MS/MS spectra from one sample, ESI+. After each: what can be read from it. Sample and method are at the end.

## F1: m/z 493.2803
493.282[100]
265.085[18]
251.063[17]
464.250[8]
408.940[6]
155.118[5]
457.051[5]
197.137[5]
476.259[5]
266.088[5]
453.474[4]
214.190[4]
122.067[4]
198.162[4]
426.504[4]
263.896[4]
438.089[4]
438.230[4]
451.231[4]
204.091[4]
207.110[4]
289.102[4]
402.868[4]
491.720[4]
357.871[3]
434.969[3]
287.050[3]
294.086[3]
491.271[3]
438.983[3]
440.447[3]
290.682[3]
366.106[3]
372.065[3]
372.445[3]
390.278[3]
Ion formula C28H37N4O4+; adduct and structure open. A better scan would help confirm this. It comes off at 148 s.

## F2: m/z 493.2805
493.281[100] C28H37N4O4+ (precursor)
265.081[12]
251.067[11]
155.117[8] C8H15N2O+
322.143[5] C20H20NO3+
229.197[4] C17H25+
129.141[4]
440.031[3]
423.129[3]
112.113[3] C7H14N+
250.085[3] C16H12NO2+
212.171[3]
120.052[3]
240.170[3] C12H22N3O2+
214.184[3]
241.186[3]
212.150[3]
348.130[3] C20H18N3O3+
393.030[3]
192.978[2]
434.739[2]
392.897[2]
435.497[2]
231.943[2]
252.074[2] C14H10N3O2+
325.385[2]
439.990[2]
222.972[2]
237.958[2]
332.949[2]
372.912[2]
85.022[2]
253.084[2] C16H13O3+
329.681[2]
379.034[2]
464.244[2]
Tentatively O=C1C2c3cc(ccc3OC2c2ccc(O)cc2)C2CC(O)=NCCCN1CCCCNCCCN2 or a related isomer (C28H36N4O4, [M+H]+). A better scan would help confirm this. It comes off at 148 s.
Chance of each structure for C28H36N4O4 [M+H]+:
  38% O=C1C2c3cc(ccc3OC2c2ccc(O)cc2)C2CC(O)=NCCCN1CCCCNCCCN2
  11% O=C1CC2NCCCNCCCCN(CCCN1)C(=O)C1c3c(cccc32)OC1c1ccc(O)cc1
  5% O=C1CC2NCCCNCCCCN(CCCN1)C(=O)C=Cc1ccc(O)c(c1)Oc1ccc2cc1
  46% none of these

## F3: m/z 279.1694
120.081[100] C8H10N+
279.169[50] C15H23N2O3+ (precursor)
121.083[23]
86.101[18]
213.921[9]
237.003[8]
165.167[7]
170.991[6]
194.883[6]
233.008[5]
181.139[5]
192.881[5]
233.164[5] C14H21N2O+
217.079[5]
184.068[5]
149.011[4]
173.007[4]
192.913[4]
201.048[4]
262.135[4]
132.101[4] C6H14NO2+
254.947[4]
261.111[4]
120.050[4]
238.871[4]
275.893[4]
162.052[4]
183.107[4]
190.993[4]
244.967[4]
273.004[4]
93.074[4]
169.023[4]
249.137[4]
243.025[3]
136.076[3]
Tentatively Phenylalanylisoleucine, CCC(C)C(NC(=O)C(N)Cc1ccccc1)C(=O)O or a related isomer (C15H22N2O3, [M+H]+). Likely class: Carboxylic acids and derivatives. It comes off at 150 s.
Chance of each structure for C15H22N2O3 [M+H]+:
  13% Phenylalanylisoleucine, CCC(C)C(NC(=O)C(N)Cc1ccccc1)C(=O)O
  87% none of these

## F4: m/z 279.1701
120.081[100] C8H10N+
279.169[29] C15H23N2O3+ (precursor)
86.099[25]
121.084[13]
233.173[6]
166.087[3]
132.107[3]
247.163[3]
262.996[3]
159.095[2]
150.054[2]
136.063[2]
223.076[2]
250.175[2]
261.041[2]
269.144[2]
243.048[2]
239.066[2]
235.265[2]
240.235[2]
86.060[2]
87.102[2]
167.092[2]
130.104[2]
132.071[2]
142.123[2]
124.039[1]
139.022[1]
221.109[1]
224.932[1]
233.934[1]
277.093[1]
133.033[1]
135.117[1]
130.045[1]
82.065[1]
Tentatively H-Leu-Phe-OH, CC(C)CC(N)C(=O)NC(Cc1ccccc1)C(=O)O or a related isomer (C15H22N2O3, [M+H]+). Likely class: Carboxylic acids and derivatives. A better scan would help confirm this. It comes off at 150 s.
Chance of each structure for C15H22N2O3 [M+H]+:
  19% H-Leu-Phe-OH, CC(C)CC(N)C(=O)NC(Cc1ccccc1)C(=O)O
  5% H-Ile-Phe, CCC(C)C(N)C(=O)NC(Cc1ccccc1)C(=O)O
  76% none of these

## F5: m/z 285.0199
156.011[100] C6H6NO2S+
285.023[41]
108.044[15] C6H6NO+
130.019[10]
92.050[6] C6H6N+
125.037[6]
109.108[5]
219.763[5]
147.178[5]
271.100[5]
181.049[5]
85.102[4]
97.028[4]
105.036[4]
192.065[4]
267.115[4]
83.089[4]
141.102[4]
194.954[4]
153.127[3]
132.103[3]
156.899[3]
166.130[3]
113.059[3]
241.020[3]
231.943[3]
182.114[3]
250.943[3]
152.083[2]
184.007[2]
125.093[2]
154.811[2]
194.994[2]
223.123[2]
[M+H]+ of C10H9ClN4O2S; best candidate, uncertain: Sulfaclozine, Nc1ccc(S(=O)(=O)Nc2cncc(Cl)n2)cc1. Likely class: Benzene and substituted derivatives. It comes off at 151 s.
Chance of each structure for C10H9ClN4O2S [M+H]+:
  58% Sulfaclozine, Nc1ccc(S(=O)(=O)Nc2cncc(Cl)n2)cc1
  34% Sulfachloropyridazine, Nc1ccc(S(=O)(=O)Nc2ccc(Cl)nn2)cc1
  4% sulfachlorpyrazine, Nc1ccc(S(=O)(=O)Nc2cnc(Cl)cn2)cc1
  4% none of these

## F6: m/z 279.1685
120.081[100] C8H10N+
279.166[30]
86.100[29]
121.083[8]
246.951[4]
87.100[4]
200.986[4]
233.931[4]
100.040[3]
186.083[3]
237.945[3]
103.054[3]
84.959[3]
93.072[3]
139.114[3]
249.079[3]
210.063[3]
219.009[3]
163.075[3]
166.082[3]
221.114[3]
276.874[2]
275.011[2]
113.963[2]
226.100[2]
271.244[2]
161.012[2]
164.115[2]
202.045[2]
203.939[2]
206.112[2]
210.163[2]
251.032[2]
220.063[2]
240.967[2]
269.934[2]
Tentatively H-Leu-Phe-OH, CC(C)CC(N)C(=O)NC(Cc1ccccc1)C(=O)O or a related isomer (C15H22N2O3, [M+H]+). Likely class: Carboxylic acids and derivatives. A better scan would help confirm this. It comes off at 152 s.
Chance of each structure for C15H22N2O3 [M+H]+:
  19% H-Leu-Phe-OH, CC(C)CC(N)C(=O)NC(Cc1ccccc1)C(=O)O
  5% H-Ile-Phe, CCC(C)C(N)C(=O)NC(Cc1ccccc1)C(=O)O
  76% none of these

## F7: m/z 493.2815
493.284[100] C28H37N4O4+ (precursor)
265.085[26] C17H13O3+
155.118[16] C8H15N2O+
251.067[10] C16H11O3+
119.051[10]
450.236[8] C26H32N3O4+
120.060[7]
291.141[7] C14H19N4O3+
482.014[7]
423.240[6] C24H31N4O3+
127.120[6]
216.133[6] C9H18N3O3+
346.771[6]
229.201[6] C11H25N4O+
129.139[5] C7H17N2+
253.090[5] C10H13N4O4+
369.192[5]
446.471[5]
75.047[5]
410.693[5]
319.859[5]
372.897[4]
186.125[4]
204.082[4] C15H10N+
336.085[4]
449.713[4]
465.257[4]
491.288[4]
201.124[4] C9H17N2O3+
238.095[4] C14H12N3O+
361.873[4]
438.454[4]
439.239[4]
485.731[4]
130.065[4] C9H8N+
140.072[4]
Tentatively O=C1C2c3cc(ccc3OC2c2ccc(O)cc2)C2CC(O)=NCCCN1CCCCNCCCN2 or a related isomer (C28H36N4O4, [M+H]+). A better scan would help confirm this. It comes off at 152 s.
Chance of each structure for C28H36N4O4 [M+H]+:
  34% O=C1C2c3cc(ccc3OC2c2ccc(O)cc2)C2CC(O)=NCCCN1CCCCNCCCN2
  10% O=C1CC2NCCCNCCCCN(CCCN1)C(=O)C1c3c(cccc32)OC1c1ccc(O)cc1
  5% O=C1CC2NCCCNCCCCN(CCCN1)C(=O)C=Cc1ccc(O)c(c1)Oc1ccc2cc1
  51% none of these

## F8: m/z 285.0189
156.011[100] C6H6NO2S+
285.023[24] C10H10ClN4O2S+ (precursor)
108.046[11]
216.032[9]
130.019[9]
191.967[8]
206.079[5]
258.048[5]
234.040[5]
157.014[4]
235.047[4]
131.022[4]
205.003[4]
215.120[4]
239.134[4]
92.051[4]
132.014[4]
205.117[4]
123.123[4]
136.075[4]
181.983[3]
241.004[3]
264.065[3]
169.211[3]
263.044[3]
198.969[3]
142.123[3]
152.090[3]
283.162[3]
152.065[3]
140.990[3]
280.034[3]
281.045[3]
244.032[3]
83.087[3]
172.139[3]
[M+H]+ of C10H9ClN4O2S; best candidate, uncertain: Sulfaclozine, Nc1ccc(S(=O)(=O)Nc2cncc(Cl)n2)cc1. Likely class: Benzene and substituted derivatives. It comes off at 154 s.
Chance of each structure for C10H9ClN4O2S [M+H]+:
  58% Sulfaclozine, Nc1ccc(S(=O)(=O)Nc2cncc(Cl)n2)cc1
  33% Sulfachloropyridazine, Nc1ccc(S(=O)(=O)Nc2ccc(Cl)nn2)cc1
  4% sulfachlorpyrazine, Nc1ccc(S(=O)(=O)Nc2cnc(Cl)cn2)cc1
  5% none of these

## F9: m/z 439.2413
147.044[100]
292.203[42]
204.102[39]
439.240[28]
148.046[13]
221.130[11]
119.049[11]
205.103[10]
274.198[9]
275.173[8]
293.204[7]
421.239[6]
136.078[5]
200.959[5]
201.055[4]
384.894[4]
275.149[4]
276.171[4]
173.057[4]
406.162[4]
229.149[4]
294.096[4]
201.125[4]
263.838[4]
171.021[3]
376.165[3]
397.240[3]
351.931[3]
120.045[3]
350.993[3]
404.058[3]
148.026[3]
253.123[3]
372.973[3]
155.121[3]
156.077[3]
Tentative formulas, best first: C22H35N2O7+ (score 0.12, explains 83%). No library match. It comes off at 167 s.

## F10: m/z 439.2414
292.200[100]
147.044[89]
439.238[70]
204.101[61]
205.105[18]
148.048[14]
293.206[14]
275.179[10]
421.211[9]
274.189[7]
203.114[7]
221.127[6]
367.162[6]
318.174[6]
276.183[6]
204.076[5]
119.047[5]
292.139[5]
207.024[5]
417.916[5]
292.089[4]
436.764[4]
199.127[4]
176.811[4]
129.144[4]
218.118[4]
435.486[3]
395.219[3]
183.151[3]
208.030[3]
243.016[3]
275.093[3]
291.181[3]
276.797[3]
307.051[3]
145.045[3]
Tentative formulas, best first: C22H35N2O7+ (score 0.22, explains 91%). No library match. It comes off at 167 s.

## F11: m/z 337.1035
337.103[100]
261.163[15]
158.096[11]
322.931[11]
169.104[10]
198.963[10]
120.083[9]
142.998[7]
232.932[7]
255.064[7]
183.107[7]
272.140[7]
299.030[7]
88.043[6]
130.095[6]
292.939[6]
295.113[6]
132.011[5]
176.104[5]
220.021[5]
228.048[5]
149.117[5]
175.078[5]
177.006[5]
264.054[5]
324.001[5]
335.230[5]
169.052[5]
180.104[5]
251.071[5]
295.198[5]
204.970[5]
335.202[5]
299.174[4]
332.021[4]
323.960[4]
Ion formula C18H18NaO5+; adduct and structure open. Another ion of the same compound would help confirm this. It comes off at 172 s.

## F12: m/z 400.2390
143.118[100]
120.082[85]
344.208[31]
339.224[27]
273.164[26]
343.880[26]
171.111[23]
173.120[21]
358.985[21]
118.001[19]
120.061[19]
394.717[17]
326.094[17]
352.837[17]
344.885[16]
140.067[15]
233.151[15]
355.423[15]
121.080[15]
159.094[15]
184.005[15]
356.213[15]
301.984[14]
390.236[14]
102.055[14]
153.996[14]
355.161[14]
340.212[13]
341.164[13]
Mass differences fit C3H9N to 341.164. Fragments with one fitting formula: 102.055 C4H8NO2+. No confident formula. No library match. It comes off at 174 s.

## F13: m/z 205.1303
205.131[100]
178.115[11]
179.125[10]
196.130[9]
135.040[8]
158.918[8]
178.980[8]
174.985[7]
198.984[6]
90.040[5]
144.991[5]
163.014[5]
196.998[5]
Ion formula C10H18N2NaO+; adduct and structure open. A better scan would help confirm this. It comes off at 181 s.

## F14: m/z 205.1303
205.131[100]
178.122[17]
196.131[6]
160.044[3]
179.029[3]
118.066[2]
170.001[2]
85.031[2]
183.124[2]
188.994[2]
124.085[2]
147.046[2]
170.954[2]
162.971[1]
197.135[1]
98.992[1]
Ion formula C10H18N2NaO+; adduct and structure open. A better scan would help confirm this. It comes off at 181 s.

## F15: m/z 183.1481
156.138[100] C9H18NO+
183.148[77] C10H19N2O+ (precursor)
159.969[17]
157.140[12]
161.100[5]
166.081[4]
137.964[3]
85.070[3]
101.953[3]
113.962[3]
160.971[3]
156.102[3]
117.996[3]
131.972[3]
178.987[3]
161.989[2]
119.957[2]
177.982[2]
93.039[2]
C10H19N2O+; most likely C10H18N2O as [M+H]+. No structure assigned. A better scan would help confirm this. It comes off at 182 s.

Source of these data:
Species: Homo sapiens
MS platform: impact
Clinical group: healthy
Extract: ethanol-water (9:1)
Material: feces
Method: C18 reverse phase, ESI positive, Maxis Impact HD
Time: day 6
Study: Malawi Legume Study
Accession: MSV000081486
